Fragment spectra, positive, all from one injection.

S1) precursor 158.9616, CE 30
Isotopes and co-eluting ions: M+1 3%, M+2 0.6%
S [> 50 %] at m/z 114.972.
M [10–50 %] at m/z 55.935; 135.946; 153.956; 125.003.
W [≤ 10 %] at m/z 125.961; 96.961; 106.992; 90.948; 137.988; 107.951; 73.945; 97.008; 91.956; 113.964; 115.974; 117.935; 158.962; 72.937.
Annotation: Likely inorganic or metal-containing ion. Confidence 0.80. Elutes at 2.9 min.

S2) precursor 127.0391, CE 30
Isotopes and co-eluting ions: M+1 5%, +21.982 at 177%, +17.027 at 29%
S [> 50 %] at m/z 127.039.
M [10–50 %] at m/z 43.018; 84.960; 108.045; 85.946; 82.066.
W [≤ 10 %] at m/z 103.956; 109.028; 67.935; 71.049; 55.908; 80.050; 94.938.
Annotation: The ion is C6H7O3+. Elutes at 2.9 min.

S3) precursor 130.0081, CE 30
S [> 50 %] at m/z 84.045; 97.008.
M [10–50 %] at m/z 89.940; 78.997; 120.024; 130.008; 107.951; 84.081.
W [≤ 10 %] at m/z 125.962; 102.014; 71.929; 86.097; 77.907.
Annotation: Reads as aluminium adduct ion (AlC3H5NO3+). Confidence 0.52. The spectrum may be mixed. Elutes at 2.9 min.

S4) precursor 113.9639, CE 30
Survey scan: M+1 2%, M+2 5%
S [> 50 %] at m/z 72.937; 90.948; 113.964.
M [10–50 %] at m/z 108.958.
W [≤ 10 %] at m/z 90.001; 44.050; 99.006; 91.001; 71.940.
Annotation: Reads as iron adduct ion (FeC2H4NO+). Confidence 0.97. Elutes at 2.9 min.

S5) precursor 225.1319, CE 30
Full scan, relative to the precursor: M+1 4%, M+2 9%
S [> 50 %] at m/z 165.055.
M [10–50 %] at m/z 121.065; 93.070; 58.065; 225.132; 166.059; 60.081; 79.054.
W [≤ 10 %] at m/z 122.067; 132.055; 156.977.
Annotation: The ion is C12H18NO3+. The selected precursor is its M+1 isotope peak. Confidence 0.98. Elutes at 2.9 min.

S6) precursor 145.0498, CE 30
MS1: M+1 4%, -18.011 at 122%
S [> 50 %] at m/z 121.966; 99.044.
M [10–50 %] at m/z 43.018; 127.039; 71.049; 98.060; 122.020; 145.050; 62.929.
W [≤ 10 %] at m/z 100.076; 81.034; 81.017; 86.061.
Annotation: The ion is C6H9O4+. Some main peaks are unassigned, so the spectrum may be mixed. Elutes at 3.0 min.

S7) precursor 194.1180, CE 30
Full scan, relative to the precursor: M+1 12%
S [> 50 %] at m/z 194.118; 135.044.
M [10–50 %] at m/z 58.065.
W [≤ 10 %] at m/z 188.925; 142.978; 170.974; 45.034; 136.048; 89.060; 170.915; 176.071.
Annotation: Tentatively (4-carboxyphenyl)methyl-trimethylazanium, C[N+](C)(C)Cc1ccc(C(=O)O)cc1 (C11H16NO2, [M]+). Confidence 0.55. Elutes at 3.0 min.
Peak formulas, by exact mass: m/z 194.118 C11H16NO2+ (precursor); m/z 135.044 C8H7O2+ (C3H9N lost); m/z 58.065 C3H8N+ (C8H8O2 lost); m/z 45.034 C2H5O+ (C9H11NO lost)
Candidates for C11H16NO2 [M]+, with the chance of each: (4-carboxyphenyl)methyl-trimethylazanium, C[N+](C)(C)Cc1ccc(C(=O)O)cc1 (55%); (3-carboxyphenyl)methyl-trimethylazanium, C[N+](C)(C)Cc1cccc(C(=O)O)c1 (6%); not listed (39%)

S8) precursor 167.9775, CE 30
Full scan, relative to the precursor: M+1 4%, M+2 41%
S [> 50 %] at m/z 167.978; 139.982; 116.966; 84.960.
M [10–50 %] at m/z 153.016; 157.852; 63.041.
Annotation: Likely inorganic or metal-containing ion. A better scan would help confirm this. Confidence 0.78. Elutes at 3.0 min.

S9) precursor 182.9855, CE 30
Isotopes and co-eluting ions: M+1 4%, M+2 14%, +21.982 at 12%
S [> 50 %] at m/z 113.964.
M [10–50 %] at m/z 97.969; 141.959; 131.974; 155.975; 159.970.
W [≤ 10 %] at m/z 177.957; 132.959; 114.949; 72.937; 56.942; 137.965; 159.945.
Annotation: Likely inorganic or metal-containing ion. Confidence 0.80. Elutes at 3.0 min.

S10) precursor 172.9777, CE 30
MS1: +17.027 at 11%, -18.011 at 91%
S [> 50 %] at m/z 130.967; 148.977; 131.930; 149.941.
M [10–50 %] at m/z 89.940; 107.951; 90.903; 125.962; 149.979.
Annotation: Likely inorganic or metal-containing ion. Confidence 0.80. Elutes at 3.0 min.

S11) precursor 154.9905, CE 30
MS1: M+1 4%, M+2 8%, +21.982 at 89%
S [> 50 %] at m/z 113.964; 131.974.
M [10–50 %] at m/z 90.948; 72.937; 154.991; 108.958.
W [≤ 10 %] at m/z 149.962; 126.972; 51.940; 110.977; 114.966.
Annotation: Likely inorganic or metal-containing ion. Confidence 0.80. Elutes at 3.0 min.

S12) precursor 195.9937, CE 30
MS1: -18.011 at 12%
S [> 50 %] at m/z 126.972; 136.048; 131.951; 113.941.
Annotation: Likely inorganic or metal-containing ion. A better scan would help confirm this. Confidence 0.78. Elutes at 3.0 min.

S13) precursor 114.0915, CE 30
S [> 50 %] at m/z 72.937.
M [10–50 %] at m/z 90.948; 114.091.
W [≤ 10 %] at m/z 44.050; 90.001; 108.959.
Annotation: Best ion formula, uncertain: C6H12NO+. Some main peaks are unassigned, so the spectrum may be mixed. The spectrum may be mixed. Elutes at 3.0 min.

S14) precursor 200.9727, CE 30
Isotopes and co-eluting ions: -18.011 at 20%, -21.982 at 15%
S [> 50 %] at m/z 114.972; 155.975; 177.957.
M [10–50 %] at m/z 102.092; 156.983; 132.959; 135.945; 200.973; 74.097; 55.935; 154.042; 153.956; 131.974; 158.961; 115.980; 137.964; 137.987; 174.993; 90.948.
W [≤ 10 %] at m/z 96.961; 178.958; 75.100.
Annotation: Likely inorganic or metal-containing ion. Confidence 0.80. Elutes at 3.0 min.

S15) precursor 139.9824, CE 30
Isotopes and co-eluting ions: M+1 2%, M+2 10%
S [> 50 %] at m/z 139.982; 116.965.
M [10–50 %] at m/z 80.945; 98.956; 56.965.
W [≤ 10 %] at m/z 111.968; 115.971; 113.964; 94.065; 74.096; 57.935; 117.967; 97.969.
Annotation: Likely inorganic or metal-containing ion. Confidence 0.80. Elutes at 3.0 min.

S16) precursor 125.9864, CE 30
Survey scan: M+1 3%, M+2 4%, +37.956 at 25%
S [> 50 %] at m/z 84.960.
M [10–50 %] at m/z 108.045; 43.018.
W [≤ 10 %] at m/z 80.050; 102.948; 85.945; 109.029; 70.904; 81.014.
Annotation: Likely inorganic or metal-containing ion. Confidence 0.80. Elutes at 3.0 min.

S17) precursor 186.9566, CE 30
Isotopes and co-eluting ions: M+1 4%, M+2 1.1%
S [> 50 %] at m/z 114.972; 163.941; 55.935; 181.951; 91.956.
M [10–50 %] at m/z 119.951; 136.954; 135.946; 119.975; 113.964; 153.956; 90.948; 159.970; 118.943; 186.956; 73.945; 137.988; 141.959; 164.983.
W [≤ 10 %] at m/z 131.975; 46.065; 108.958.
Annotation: Likely inorganic or metal-containing ion. Confidence 0.80. Elutes at 3.0 min.

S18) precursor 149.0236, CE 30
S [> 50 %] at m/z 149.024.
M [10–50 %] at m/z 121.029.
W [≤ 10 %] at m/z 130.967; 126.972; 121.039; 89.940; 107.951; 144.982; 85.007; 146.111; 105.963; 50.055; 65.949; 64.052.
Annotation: Best ion formula, uncertain: C8H5O3+. May be an in-source fragment. The spectrum may be mixed. Elutes at 3.0 min.

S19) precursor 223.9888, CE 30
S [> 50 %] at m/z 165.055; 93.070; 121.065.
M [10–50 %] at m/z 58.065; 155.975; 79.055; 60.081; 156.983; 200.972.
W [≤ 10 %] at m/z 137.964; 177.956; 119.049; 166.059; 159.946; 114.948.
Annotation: Formula: undetermined. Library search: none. The spectrum may be mixed. Elutes at 3.0 min.

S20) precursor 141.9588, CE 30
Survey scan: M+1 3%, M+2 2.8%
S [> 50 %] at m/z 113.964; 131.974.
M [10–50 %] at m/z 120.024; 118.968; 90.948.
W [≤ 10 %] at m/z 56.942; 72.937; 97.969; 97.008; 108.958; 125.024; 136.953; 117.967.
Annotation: Likely inorganic or metal-containing ion. Confidence 0.80. Elutes at 3.0 min.

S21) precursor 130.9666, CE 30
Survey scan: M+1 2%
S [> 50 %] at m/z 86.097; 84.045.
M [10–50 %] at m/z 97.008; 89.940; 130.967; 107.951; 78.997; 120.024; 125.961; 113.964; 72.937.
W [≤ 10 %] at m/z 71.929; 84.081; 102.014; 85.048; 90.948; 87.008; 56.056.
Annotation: Formula: undetermined. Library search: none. Elutes at 3.0 min.

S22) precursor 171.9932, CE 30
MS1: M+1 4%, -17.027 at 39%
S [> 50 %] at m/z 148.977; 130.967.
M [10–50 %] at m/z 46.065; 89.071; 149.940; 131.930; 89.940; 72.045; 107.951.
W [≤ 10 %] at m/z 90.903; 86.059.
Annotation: Likely inorganic or metal-containing ion. Confidence 0.80. Elutes at 3.0 min.

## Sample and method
Instrument: Thermo Orbitrap Exploris 120
Study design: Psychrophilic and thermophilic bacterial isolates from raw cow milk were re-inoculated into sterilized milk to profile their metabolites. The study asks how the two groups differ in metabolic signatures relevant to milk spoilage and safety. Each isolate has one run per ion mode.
Sample: treatment: psychrophilic isolate inoculated, 6.5 C for 10 days; method: positive ion mode; material: sterilized milk culture; strain: isolate A40; group: psychrophile
Study: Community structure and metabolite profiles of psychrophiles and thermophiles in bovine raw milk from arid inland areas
